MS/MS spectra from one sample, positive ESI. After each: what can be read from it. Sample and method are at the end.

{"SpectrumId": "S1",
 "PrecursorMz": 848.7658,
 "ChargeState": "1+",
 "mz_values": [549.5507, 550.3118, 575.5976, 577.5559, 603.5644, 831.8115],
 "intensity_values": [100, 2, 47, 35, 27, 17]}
Ion formula probably C53H102NO6+. tR 27.7 min.

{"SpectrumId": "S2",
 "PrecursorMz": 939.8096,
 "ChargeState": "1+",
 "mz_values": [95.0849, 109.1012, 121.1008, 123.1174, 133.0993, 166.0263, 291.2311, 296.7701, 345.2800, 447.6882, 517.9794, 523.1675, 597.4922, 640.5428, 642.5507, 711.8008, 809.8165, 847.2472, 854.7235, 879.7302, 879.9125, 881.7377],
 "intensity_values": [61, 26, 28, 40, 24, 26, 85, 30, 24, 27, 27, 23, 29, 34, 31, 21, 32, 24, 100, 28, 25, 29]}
Ion formula probably C59H107N2O6+. This ion alone may not settle the call. tR 27.7 min.

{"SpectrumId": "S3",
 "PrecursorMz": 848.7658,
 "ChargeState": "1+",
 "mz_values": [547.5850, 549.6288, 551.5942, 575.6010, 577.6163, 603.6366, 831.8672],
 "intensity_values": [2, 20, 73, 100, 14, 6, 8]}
The ion is C53H102NO6+. A better scan would help confirm this. tR 27.8 min.

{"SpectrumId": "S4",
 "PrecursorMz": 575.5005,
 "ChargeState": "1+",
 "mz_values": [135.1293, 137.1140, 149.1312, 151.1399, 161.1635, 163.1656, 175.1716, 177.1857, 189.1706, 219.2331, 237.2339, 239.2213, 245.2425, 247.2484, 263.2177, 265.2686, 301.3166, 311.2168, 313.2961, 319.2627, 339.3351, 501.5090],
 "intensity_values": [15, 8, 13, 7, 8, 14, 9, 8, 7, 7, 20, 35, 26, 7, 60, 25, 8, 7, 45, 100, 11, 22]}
Ion formula probably C37H67O4+. tR 27.8 min.

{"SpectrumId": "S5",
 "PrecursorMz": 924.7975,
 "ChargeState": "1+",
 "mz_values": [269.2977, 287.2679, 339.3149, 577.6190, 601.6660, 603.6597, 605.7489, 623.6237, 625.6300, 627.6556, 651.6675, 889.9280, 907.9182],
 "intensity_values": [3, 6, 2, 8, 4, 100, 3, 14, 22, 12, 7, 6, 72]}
The ion is C59H106NO6+. A better scan would help confirm this. tR 27.7 min.

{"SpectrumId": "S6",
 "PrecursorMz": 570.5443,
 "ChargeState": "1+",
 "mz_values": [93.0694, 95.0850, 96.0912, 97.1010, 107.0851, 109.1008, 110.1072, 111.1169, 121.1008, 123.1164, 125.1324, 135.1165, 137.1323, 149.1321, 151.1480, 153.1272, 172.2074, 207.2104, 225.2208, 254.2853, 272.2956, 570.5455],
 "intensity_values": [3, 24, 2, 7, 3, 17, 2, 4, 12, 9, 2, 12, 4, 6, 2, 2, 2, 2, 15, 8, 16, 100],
 "assignment": ["C7H9+", "C7H11+", "", "C7H13+", "C8H11+", "C8H13+", "", "C8H15+", "C9H13+", "C9H15+", "C9H17+", "C10H15+", "C10H17+", "C11H17+", "C11H19+", "C10H17O+", "", "C15H27+", "C15H29O+", "", "", "C35H72NO4+ (precursor)"]}
Ion formula probably C35H72NO4+. A better scan would help confirm this. Confidence 0.64. tR 27.7 min.

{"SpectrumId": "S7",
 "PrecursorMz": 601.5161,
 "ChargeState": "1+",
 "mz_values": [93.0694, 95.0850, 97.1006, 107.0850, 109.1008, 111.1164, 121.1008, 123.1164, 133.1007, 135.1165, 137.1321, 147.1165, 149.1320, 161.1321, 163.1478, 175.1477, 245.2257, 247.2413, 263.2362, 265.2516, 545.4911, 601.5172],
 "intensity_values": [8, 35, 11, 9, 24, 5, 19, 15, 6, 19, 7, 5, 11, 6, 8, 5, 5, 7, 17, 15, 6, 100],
 "assignment": ["C7H9+", "C7H11+", "C7H13+", "C8H11+", "C8H13+", "C8H15+", "C9H13+", "C9H15+", "C10H13+", "C10H15+", "C10H17+", "C11H15+", "C11H17+", "C12H17+", "C12H19+", "C13H19+", "C18H29+", "C18H31+", "C18H31O+", "C18H33O+", "C36H65O3+ (loss of C3H4O)", "C39H69O4+ (precursor)"]}
C39H69O4+; most likely C39H70O5 as [M+H-H2O]+. No structure assigned. Confidence 0.85. tR 27.8 min.

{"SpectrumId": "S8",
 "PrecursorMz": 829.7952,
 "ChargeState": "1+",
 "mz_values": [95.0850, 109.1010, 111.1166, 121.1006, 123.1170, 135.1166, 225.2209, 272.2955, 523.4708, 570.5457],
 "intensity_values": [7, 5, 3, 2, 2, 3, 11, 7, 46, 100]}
Low-mass fragments fit 109.1010 C8H13+, 95.0850 C7H11+. tR 27.8 min.

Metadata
Instrument: LTQ Velos ETD
Study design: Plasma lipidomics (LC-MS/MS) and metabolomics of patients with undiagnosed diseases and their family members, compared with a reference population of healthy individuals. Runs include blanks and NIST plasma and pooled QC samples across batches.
Run type: pooled QC
Method: LC-MS/MS lipidomics, positive mode
Data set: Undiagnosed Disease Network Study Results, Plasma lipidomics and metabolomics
